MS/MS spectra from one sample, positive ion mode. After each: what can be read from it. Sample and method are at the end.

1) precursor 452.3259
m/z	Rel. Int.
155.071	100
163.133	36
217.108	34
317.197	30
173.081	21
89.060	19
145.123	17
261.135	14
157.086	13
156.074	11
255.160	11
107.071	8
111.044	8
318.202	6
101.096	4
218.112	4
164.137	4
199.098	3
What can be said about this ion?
Fragments with one fitting formula: 163.133 C8H19O3+, 107.071 C4H11O3+, 89.060 C4H9O2+. The spectrum may be mixed. Eluted at 5.2 min.

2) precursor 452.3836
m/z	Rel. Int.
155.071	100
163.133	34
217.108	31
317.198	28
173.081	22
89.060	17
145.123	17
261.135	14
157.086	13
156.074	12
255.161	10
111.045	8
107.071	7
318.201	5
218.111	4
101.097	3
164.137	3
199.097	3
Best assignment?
Fragments with one fitting formula: 163.133 C8H19O3+, 107.071 C4H11O3+, 89.060 C4H9O2+. The spectrum may be mixed. Eluted at 5.2 min.

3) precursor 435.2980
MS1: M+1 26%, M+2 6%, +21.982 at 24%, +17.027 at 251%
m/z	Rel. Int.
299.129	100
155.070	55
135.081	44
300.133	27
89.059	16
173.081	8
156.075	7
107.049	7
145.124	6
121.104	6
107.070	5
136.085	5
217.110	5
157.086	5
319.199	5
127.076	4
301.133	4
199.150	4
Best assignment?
Ion formula C22H43O8+; adduct and structure open. A better scan would help confirm this. Much of the strong signal is not assigned to this ion. Eluted at 5.2 min.

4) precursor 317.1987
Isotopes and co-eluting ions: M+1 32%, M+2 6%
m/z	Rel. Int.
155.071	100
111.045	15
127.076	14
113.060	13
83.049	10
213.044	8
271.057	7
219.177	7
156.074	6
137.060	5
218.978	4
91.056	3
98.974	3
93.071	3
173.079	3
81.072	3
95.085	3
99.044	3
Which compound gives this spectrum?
Tentative composition C16H29O6+. Eluted at 5.2 min.
Peaks:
- 83.049: C5H7O+
- 111.045: C6H7O2+
- 113.060: C6H9O2+
- 127.076: C7H11O2+ (loss of C9H18O4)
- 137.060: C8H9O2+ (loss of C8H20O4)
- 155.071: C8H11O3+ (loss of C8H18O3)

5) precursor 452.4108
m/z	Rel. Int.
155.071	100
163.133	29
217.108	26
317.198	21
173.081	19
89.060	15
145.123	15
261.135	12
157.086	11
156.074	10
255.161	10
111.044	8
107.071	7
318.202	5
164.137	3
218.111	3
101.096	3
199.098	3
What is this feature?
Fragments with one fitting formula: 163.133 C8H19O3+, 107.071 C4H11O3+, 89.060 C4H9O2+. Candidate ion formulas, none certain: C28H54NO3+, score 0.33. The spectrum may be mixed. Eluted at 5.2 min.

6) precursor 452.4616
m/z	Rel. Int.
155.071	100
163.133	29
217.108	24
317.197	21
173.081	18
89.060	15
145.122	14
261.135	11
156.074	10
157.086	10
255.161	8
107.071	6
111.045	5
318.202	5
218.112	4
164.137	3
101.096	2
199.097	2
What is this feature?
Fragments with one fitting formula: 163.133 C8H19O3+, 107.071 C4H11O3+, 89.060 C4H9O2+. The spectrum may be mixed. Eluted at 5.2 min.

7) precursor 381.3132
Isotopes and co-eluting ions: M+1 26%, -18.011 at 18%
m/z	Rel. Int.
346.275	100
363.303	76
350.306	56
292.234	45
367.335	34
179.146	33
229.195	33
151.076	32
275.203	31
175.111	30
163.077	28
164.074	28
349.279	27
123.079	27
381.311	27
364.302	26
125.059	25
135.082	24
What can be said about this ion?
Tentative composition C22H41N2O3+. This spectrum alone may not be enough to confirm it. Eluted at 5.2 min.
Peaks:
- 125.059: C7H9O2+
- 135.082: C9H11O+
- 151.076: C9H11O2+
- 163.077: C10H11O2+
- 346.275: C22H36NO2+ (loss of H2O + NH3)
- 363.303: C22H39N2O2+ (loss of H2O)
- 381.311: C22H41N2O3+ (precursor)

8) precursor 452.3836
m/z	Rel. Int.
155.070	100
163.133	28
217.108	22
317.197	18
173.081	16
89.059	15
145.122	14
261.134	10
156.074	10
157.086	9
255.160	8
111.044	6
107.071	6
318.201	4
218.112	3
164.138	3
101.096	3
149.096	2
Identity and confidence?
Fragments with one fitting formula: 163.133 C8H19O3+, 107.071 C4H11O3+, 89.059 C4H9O2+. The spectrum may be mixed. Eluted at 5.3 min.

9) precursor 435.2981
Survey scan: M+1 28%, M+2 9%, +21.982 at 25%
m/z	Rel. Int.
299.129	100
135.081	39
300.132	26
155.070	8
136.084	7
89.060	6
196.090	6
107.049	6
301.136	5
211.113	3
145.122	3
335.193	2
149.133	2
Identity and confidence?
Ion formula C22H43O8+; adduct and structure open. A better scan would help confirm this. Much of the strong signal is not assigned to this ion. Eluted at 5.3 min.

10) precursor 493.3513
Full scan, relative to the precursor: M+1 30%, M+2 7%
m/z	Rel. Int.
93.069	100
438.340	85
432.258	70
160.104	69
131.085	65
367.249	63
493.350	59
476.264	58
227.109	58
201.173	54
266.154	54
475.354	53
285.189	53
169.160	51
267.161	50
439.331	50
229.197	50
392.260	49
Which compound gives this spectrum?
Ion formula C24H49N2O8+; adduct and structure open. Another ion of the same compound would help confirm this. Eluted at 5.3 min.

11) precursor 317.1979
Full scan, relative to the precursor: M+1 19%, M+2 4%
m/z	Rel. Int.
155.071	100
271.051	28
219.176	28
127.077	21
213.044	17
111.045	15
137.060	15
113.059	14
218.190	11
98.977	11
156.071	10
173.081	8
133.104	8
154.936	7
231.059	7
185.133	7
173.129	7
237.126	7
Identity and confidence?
Tentative composition C16H29O6+. Eluted at 5.3 min.
Peaks:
- 111.045: C6H7O2+
- 113.059: C6H9O2+
- 127.077: C7H11O2+ (loss of C9H18O4)
- 137.060: C8H9O2+ (loss of C8H20O4)
- 155.071: C8H11O3+ (loss of C8H18O3)
- 173.081: C8H13O4+ (loss of C8H16O2)
- 185.133: C14H17+ (loss of C2H12O6)
- 219.176: C15H23O+ (loss of CH6O5)

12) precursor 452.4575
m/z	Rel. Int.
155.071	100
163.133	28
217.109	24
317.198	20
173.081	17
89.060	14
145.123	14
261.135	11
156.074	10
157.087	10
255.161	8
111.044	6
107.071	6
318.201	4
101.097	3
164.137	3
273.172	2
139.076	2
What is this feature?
Fragments with one fitting formula: 163.133 C8H19O3+, 107.071 C4H11O3+, 89.060 C4H9O2+. The spectrum may be mixed. Eluted at 5.3 min.

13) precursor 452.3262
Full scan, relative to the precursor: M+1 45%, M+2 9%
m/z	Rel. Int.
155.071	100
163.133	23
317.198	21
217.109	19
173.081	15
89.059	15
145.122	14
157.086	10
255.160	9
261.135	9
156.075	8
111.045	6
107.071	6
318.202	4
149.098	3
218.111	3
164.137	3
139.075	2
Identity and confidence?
[M+NH4]+ of C22H42O8; best candidate, uncertain: Bis[2-(2-butoxyethoxy)ethyl] hexandioate, CCCCOCCOCCOC(=O)CCCCC(=O)OCCOCCOCCCC. Eluted at 5.3 min.
Peaks:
- 89.059: C4H9O2+
- 107.071: C4H11O3+
- 111.045: C6H7O2+
- 145.122: C8H17O2+
- 155.071: C8H11O3+
- 157.086: C8H13O3+
- 163.133: C8H19O3+
- 173.081: C8H13O4+
- 217.109: C10H17O5+
Possible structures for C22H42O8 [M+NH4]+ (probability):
- Bis[2-(2-butoxyethoxy)ethyl] hexandioate, CCCCOCCOCCOC(=O)CCCCC(=O)OCCOCCOCCCC: 0.66
- bis[2-[2-(2-methylpropoxy)ethoxy]ethyl] hexanedioate, CC(C)COCCOCCOC(=O)CCCCC(=O)OCCOCCOCC(C)C: 0.05
- other: 0.29

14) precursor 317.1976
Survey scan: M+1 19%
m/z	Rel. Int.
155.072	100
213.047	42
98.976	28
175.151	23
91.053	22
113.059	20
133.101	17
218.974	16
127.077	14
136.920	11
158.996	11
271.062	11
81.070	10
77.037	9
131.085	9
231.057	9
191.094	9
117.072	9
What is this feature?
Tentative composition C16H29O6+. A better scan would help confirm this. Eluted at 5.3 min.

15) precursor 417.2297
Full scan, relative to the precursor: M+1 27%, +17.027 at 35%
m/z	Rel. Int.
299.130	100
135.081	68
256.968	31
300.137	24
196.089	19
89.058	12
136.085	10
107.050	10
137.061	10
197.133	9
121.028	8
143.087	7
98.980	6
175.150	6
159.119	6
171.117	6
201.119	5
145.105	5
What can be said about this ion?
Tentative composition C24H33O6+. Eluted at 5.3 min.
Peaks:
- 107.050: C7H7O+
- 121.028: C7H5O2+
- 135.081: C9H11O+
- 137.061: C8H9O2+
- 171.117: C13H15+
- 196.089: C14H12O+•
- 197.133: C15H17+
- 299.130: C18H19O4+ (loss of C6H14O2)
- 300.137: C18H20O4+•
Possible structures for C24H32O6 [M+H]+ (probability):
- Methylprednisolone acetate, CC(=O)OCC(=O)C1(O)CCC2C3CC(C)C4=CC(=O)C=CC4(C)C3C(O)CC21C: 0.10
- CCOc1ccc(Cc2cc(C3CC(O)CC(CO)O3)c(OCC)cc2OC)cc1: 0.04
- other: 0.86

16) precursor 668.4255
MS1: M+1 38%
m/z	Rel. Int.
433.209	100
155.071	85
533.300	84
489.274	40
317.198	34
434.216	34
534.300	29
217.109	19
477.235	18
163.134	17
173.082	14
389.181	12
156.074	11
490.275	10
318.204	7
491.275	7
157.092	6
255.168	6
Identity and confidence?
Fragments with one fitting formula: 163.134 C8H19O3+. Eluted at 5.3 min.

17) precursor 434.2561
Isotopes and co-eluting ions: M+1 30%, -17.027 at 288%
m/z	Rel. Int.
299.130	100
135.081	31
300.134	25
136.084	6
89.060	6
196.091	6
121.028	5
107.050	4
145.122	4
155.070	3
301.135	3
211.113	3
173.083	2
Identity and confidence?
Tentative composition C24H36NO6+. Another ion of the same compound would help confirm this. Much of the strong signal is not assigned to this ion. Eluted at 5.3 min.

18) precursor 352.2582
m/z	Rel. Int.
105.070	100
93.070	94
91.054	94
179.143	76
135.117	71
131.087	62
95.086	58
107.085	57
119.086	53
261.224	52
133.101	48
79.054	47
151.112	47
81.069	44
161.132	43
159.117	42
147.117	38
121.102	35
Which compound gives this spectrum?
Ion formula C21H35O4+; adduct and structure open. The selected precursor is its M+1 isotope peak. Eluted at 5.3 min.

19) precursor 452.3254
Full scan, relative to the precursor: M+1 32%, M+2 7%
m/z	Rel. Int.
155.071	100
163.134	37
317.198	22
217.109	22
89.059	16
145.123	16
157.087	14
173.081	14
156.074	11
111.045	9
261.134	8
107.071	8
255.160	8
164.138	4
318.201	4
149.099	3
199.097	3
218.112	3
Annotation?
[M+NH4]+ of C22H42O8; best candidate, uncertain: Bis[2-(2-butoxyethoxy)ethyl] hexandioate, CCCCOCCOCCOC(=O)CCCCC(=O)OCCOCCOCCCC. Eluted at 5.3 min.
Peaks:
- 89.059: C4H9O2+
- 107.071: C4H11O3+
- 111.045: C6H7O2+
- 145.123: C8H17O2+
- 155.071: C8H11O3+
- 157.087: C8H13O3+
- 163.134: C8H19O3+
- 173.081: C8H13O4+
- 217.109: C10H17O5+
Possible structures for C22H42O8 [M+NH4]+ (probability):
- Bis[2-(2-butoxyethoxy)ethyl] hexandioate, CCCCOCCOCCOC(=O)CCCCC(=O)OCCOCCOCCCC: 0.66
- bis[2-[2-(2-methylpropoxy)ethoxy]ethyl] hexanedioate, CC(C)COCCOCCOC(=O)CCCCC(=O)OCCOCCOCC(C)C: 0.05
- other: 0.29

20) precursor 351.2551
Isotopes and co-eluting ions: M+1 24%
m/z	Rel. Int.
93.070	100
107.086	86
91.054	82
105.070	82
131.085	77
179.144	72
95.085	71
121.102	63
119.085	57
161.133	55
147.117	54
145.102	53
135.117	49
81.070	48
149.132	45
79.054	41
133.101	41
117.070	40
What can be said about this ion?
A weak lead: MG 18:4, C21H34O4, [M+H]+. Eluted at 5.3 min.
Peaks:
- 79.054: C6H7+
- 81.070: C6H9+
- 91.054: C7H7+
- 93.070: C7H9+
- 95.085: C7H11+
- 105.070: C8H9+
- 107.086: C8H11+
- 117.070: C9H9+
- 119.085: C9H11+
- 121.102: C9H13+
- 131.085: C10H11+
- 133.101: C10H13+
- 135.117: C10H15+
- 145.102: C11H13+
- 147.117: C11H15+
- 161.133: C12H17+ (loss of C9H18O4)
- 179.144: C12H19O+ (loss of C9H16O3)

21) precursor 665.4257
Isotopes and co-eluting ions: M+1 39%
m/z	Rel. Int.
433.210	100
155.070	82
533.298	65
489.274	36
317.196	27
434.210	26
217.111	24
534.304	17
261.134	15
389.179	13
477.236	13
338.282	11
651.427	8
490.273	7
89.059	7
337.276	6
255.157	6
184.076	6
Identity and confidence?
Fragments with one fitting formula: 89.059 C4H9O2+. Candidate ion formulas, none certain: C32H61N2O12+, score 0.19. Eluted at 5.3 min.

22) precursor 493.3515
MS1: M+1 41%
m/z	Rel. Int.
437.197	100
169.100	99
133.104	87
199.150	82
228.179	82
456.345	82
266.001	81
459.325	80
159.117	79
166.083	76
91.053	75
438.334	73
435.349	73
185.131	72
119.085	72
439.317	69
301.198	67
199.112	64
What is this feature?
Tentative composition C24H49N2O8+. Another ion of the same compound would help confirm this. Eluted at 5.3 min.

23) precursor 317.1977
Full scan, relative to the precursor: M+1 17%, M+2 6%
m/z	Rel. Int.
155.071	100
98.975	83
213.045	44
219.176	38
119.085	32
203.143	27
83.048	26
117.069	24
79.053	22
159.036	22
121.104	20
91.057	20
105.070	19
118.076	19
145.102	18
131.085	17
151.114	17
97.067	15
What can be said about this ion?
Tentative composition C16H29O6+. Eluted at 5.3 min.

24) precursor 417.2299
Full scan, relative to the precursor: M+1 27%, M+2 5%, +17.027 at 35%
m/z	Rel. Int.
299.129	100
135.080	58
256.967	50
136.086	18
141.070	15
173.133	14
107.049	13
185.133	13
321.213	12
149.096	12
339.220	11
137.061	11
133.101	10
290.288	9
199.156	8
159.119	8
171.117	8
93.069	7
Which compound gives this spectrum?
Tentative composition C24H33O6+. Eluted at 5.3 min.
Peaks:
- 93.069: C7H9+
- 107.049: C7H7O+
- 133.101: C10H13+
- 135.080: C9H11O+
- 137.061: C8H9O2+
- 141.070: C11H9+
- 171.117: C13H15+
- 173.133: C13H17+
- 185.133: C14H17+
- 299.129: C18H19O4+ (loss of C6H14O2)

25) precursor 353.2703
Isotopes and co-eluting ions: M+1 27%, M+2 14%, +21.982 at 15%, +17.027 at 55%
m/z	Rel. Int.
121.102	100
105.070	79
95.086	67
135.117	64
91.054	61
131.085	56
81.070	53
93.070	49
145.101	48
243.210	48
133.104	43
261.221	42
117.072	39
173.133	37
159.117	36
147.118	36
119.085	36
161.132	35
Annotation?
Probably MG 18:3, C21H36O4, as [M+H]+. Eluted at 5.3 min.
Peaks:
- 81.070: C6H9+
- 91.054: C7H7+
- 93.070: C7H9+
- 95.086: C7H11+
- 105.070: C8H9+
- 119.085: C9H11+
- 121.102: C9H13+
- 131.085: C10H11+
- 135.117: C10H15+
- 145.101: C11H13+
- 147.118: C11H15+
- 159.117: C12H15+ (loss of C9H22O4)
- 161.132: C12H17+ (loss of C9H20O4)
- 173.133: C13H17+ (loss of C8H20O4)
- 243.210: C18H27+ (loss of C3H10O4)
- 261.221: C18H29O+ (loss of C3H8O3)
